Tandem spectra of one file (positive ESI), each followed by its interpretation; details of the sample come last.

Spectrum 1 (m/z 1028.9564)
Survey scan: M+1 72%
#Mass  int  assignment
81.0703  20.4  C6H9+
88.1124  100.0
93.0703  5.9  C7H9+
95.0858  15.4  C7H11+
102.1279  9.3
107.0857  7.3  C8H11+
109.1013  12.5  C8H13+
119.0856  4.5  C9H11+
121.1012  12.4  C9H13+
123.1168  8.2  C9H15+
133.1010  3.5
135.1166  8.1  C10H15+
137.1323  3.4
147.1166  4.5  C11H15+
149.1322  9.5  C11H17+
161.1322  5.3  C12H17+
163.1478  6.3  C12H19+
189.1634  4.0  C14H21+
Interpretation: Tentative composition C66H126NO6+. This scan alone may not settle the call. Elutes at 17.4 min. Energy setting: 25.

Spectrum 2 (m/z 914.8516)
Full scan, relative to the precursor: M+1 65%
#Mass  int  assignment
81.0703  6.7  C6H9+
85.1015  49.3  C6H13+
95.0857  9.0  C7H11+
99.1170  8.9  C7H15+
109.1012  6.6  C8H13+
113.1324  5.6  C8H17+
203.1788  5.6
217.1944  5.4
297.2550  6.2
315.2676  13.7  C22H35O+
565.5538  100.0  C37H73O3+
599.5022  5.2
613.5545  19.3  C41H73O3+
615.5594  5.3
617.5858  14.2  C41H77O3+
627.5354  15.3
641.5861  25.8  C43H77O3+
655.5641  12.0
Interpretation: C59H112NO5+; most likely C59H108O5 as [M+NH4]+. No structure assigned. Class: Glycerolipids. Elutes at 17.4 min. Energy setting: 25.

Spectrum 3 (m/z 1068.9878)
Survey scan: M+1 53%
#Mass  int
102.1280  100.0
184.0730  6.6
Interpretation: Tentative composition C69H130NO6+. Elutes at 17.4 min. Energy setting: 25.

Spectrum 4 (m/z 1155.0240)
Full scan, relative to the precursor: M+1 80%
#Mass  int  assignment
81.0703  25.4  C6H9+
83.0859  17.1  C6H11+
95.0858  30.8  C7H11+
97.1015  12.7  C7H13+
109.1013  19.7  C8H13+
121.1012  13.2  C9H13+
123.1168  13.5  C9H15+
135.1167  12.7  C10H15+
239.2365  13.1  C16H31O+
265.2519  16.0  C18H33O+
575.5024  46.0
577.5179  55.1
599.5025  26.5
601.5182  100.0
603.5338  40.6
855.7421  72.5  C55H99O6+
857.7574  39.5  C55H101O6+
881.7575  46.0  C57H101O6+
Interpretation: The ion is C73H136NO8+. Class: Glycerolipids. Elutes at 17.4 min. Energy setting: 25.

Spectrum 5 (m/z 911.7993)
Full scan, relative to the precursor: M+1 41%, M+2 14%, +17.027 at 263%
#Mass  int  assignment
81.0704  3.0  C6H9+
83.0859  1.7  C6H11+
85.1016  1.7  C6H13+
95.0859  3.3  C7H11+
97.1014  1.6  C7H13+
109.1013  2.3  C8H13+
121.1009  1.2  C9H13+
123.1168  1.4  C9H15+
135.1166  1.4  C10H15+
577.5188  2.0
599.4985  2.5
605.5498  3.9
607.5655  2.7
627.5313  6.2  C39H72NaO4+
629.5500  3.7
633.5805  1.6
655.5698  2.5
911.8022  100.0  C57H108NaO6+ precursor
Interpretation: Tentative composition C57H108NaO6+. Class: Glycerolipids. Elutes at 17.4 min. Energy setting: 25.

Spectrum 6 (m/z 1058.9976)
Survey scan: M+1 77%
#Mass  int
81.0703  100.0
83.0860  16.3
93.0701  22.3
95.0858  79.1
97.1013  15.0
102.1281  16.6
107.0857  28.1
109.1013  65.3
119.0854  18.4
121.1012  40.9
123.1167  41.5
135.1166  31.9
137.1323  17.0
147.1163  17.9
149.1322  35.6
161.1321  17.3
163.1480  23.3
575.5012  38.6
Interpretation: Tentative composition C68H130NO6+. Elutes at 17.4 min. Energy setting: 25.

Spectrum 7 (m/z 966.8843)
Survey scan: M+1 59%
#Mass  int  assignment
81.0704  27.7  C6H9+
83.0860  31.9  C6H11+
85.1015  100.0  C6H13+
88.1124  92.1  C5H14N+
95.0857  37.5  C7H11+
97.1014  37.8  C7H13+
99.1170  19.0  C7H15+
102.1280  36.8  C6H16N+
109.1013  22.7  C8H13+
111.1167  19.6  C8H15+
591.5703  33.4  C39H75O3+
599.5024  24.8  C39H67O4+
617.5876  21.9  C41H77O3+
619.6008  88.3  C41H79O3+
645.6172  72.6  C43H81O3+
651.5348  29.5
667.6015  54.7  C45H79O3+
669.6159  20.7
Interpretation: Tentative composition C63H116NO5+. This ion alone may not settle the call. Elutes at 17.5 min. Energy setting: 25.

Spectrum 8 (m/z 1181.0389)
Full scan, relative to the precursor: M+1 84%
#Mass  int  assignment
81.0703  34.7  C6H9+
83.0860  17.6  C6H11+
95.0858  40.6  C7H11+
97.1014  16.0  C7H13+
109.1013  24.2  C8H13+
121.1012  18.7  C9H13+
123.1168  15.5  C9H15+
135.1165  18.7  C10H15+
265.2517  19.5
599.5023  37.9
601.5181  88.6
603.5338  100.0
605.5491  17.2
627.5341  26.4
879.7428  22.9  C57H99O6+
881.7573  92.4  C57H101O6+
883.7731  52.7  C57H103O6+
907.7738  17.8  C59H103O6+
Interpretation: C75H138NO8+; most likely C75H134O8 as [M+NH4]+. No structure assigned. Class: Glycerolipids. Elutes at 17.5 min. Energy setting: 25.
Ranked candidates for C75H134O8 [M+NH4]+: CCCCCC=CCC=CCCCCCCCC(=O)OC(CCCCCCCCCCC)CCCCCC(=O)OCC(COC(=O)CCCCCCCC=CCCCCCCCC)OC(=O)CCCCCCCC=CCC=CCCCCC (in silico): 0.14; none of these: 0.86

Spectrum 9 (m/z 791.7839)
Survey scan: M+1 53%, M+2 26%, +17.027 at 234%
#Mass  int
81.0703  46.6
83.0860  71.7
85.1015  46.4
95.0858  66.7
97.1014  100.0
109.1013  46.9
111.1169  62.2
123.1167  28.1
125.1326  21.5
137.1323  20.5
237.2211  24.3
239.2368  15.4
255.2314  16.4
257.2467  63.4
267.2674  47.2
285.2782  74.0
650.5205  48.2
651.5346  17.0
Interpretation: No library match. No formula scored well. Low-mass fragments fit 137.1323 C10H17+, 125.1326 C9H17+, 123.1167 C9H15+, 111.1169 C8H15+, 109.1013 C8H13+, 97.1014 C7H13+, 95.0858 C7H11+, 85.1015 C6H13+, 83.0860 C6H11+, 81.0703 C6H9+. Elutes at 17.5 min. Energy setting: 25.

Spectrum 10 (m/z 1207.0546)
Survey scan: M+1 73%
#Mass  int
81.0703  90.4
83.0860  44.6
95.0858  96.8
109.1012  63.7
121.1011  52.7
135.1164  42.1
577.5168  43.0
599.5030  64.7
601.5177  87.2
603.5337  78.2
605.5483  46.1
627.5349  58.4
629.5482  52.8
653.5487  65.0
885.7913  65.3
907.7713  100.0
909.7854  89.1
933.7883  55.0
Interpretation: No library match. No formula scored well. Low-mass fragments fit 135.1164 C10H15+, 121.1011 C9H13+, 109.1012 C8H13+, 95.0858 C7H11+, 83.0860 C6H11+, 81.0703 C6H9+. Elutes at 17.5 min. Energy setting: 25.

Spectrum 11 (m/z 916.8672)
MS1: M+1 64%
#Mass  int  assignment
81.0704  10.8  C6H9+
83.0860  17.0  C6H11+
85.1016  35.4  C6H13+
95.0858  10.7  C7H11+
97.1015  20.3  C7H13+
99.1171  6.2  C7H15+
109.1012  7.6  C8H13+
111.1170  11.3  C8H15+
113.1327  4.0
123.1168  5.3  C9H15+
125.1325  4.1  C9H17+
575.5024  15.1  C37H67O4+
589.5551  14.2  C39H73O3+
601.5189  19.3
617.5870  41.3  C41H77O3+
619.6018  100.0  C41H79O3+
629.5500  7.5
643.6017  33.1  C43H79O3+
Interpretation: Tentative composition C59H114NO5+. Elutes at 17.5 min. Energy setting: 25.

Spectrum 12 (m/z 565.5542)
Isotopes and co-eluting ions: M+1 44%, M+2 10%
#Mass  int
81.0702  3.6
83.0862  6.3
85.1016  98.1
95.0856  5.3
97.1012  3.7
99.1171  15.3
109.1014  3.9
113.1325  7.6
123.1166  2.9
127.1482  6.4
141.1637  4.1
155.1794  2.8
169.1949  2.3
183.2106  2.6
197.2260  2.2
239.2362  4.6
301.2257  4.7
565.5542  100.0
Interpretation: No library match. Ranked ion formulas (unconfirmed): C37H73O3+ (score 0.89, explains 91%). Top candidate: [M+H]+ of C37H72O3. Assuming C37H73O3+: peaks explained: 141.1637 C10H21+, 127.1482 C9H19+, 113.1325 C8H17+, 99.1171 C7H15+, 95.0856 C7H11+, 85.1016 C6H13+, 83.0862 C6H11+. Elutes at 17.5 min. Energy setting: 25.

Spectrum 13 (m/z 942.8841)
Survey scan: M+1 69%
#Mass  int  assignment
81.0703  18.1  C6H9+
83.0859  20.9  C6H11+
85.1016  28.7  C6H13+
88.1124  100.0
93.0701  6.5  C7H9+
95.0858  19.8  C7H11+
97.1014  24.5  C7H13+
109.1013  11.1  C8H13+
111.1169  12.8  C8H15+
121.1011  8.2  C9H13+
123.1167  8.0  C9H15+
597.4877  14.6
599.5027  14.0
601.5180  19.8  C39H69O4+
619.6027  9.1  C41H79O3+
643.6048  24.0  C43H79O3+
645.6171  80.1  C43H81O3+
669.6180  9.6  C45H81O3+
Interpretation: Tentative composition C61H116NO5+. Elutes at 17.5 min. Energy setting: 25.

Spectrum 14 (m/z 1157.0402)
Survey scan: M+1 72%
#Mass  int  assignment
81.0703  21.1  C6H9+
83.0860  15.4  C6H11+
95.0858  26.8  C7H11+
97.1014  13.9  C7H13+
109.1013  18.5  C8H13+
121.1011  11.2  C9H13+
123.1168  12.5  C9H15+
239.2362  12.0  C16H31O+
265.2520  16.6  C18H33O+
575.5026  22.0
577.5177  74.5
601.5183  48.5
603.5338  93.7
629.5501  11.5
855.7427  20.1  C55H99O6+
857.7571  100.0  C55H101O6+
859.7729  30.8  C55H103O6+
883.7731  46.7  C57H103O6+
Interpretation: C73H138NO8+; most likely C73H134O8 as [M+NH4]+. No structure assigned. Elutes at 17.6 min. Energy setting: 25.

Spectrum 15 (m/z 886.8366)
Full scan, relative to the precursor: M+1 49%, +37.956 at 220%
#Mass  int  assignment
81.0703  100.0  C6H9+
93.0702  25.1  C7H9+
95.0858  90.1  C7H11+
97.1014  19.3  C7H13+
107.0857  36.1  C8H11+
109.1013  62.1  C8H13+
121.1011  49.4  C9H13+
123.1168  41.6  C9H15+
135.1166  38.9  C10H15+
137.1322  19.9  C10H17+
147.1165  21.8  C11H15+
149.1323  43.2  C11H17+
161.1322  23.7  C12H17+
163.1477  25.1  C12H19+
587.5009  23.1
589.5183  72.0
599.5036  27.5
601.5178  28.5
Interpretation: Tentative composition C61H108NO2+. Elutes at 17.6 min. Energy setting: 25.

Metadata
Source: Mus musculus
Acquired on: Thermo Q Exactive Plus Orbitrap
Study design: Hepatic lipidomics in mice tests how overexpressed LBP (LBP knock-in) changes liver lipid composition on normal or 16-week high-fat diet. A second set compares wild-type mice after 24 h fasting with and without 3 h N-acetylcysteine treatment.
This injection: treatment: 24 h fasting, no NAC; genotype: wild type; method: positive mode, reversed phase C18; material: liver; chromatography: Reversed phase; ACQUITY UPLC CSH C18 (100 x 2.1mm,1.7um)
Dataset: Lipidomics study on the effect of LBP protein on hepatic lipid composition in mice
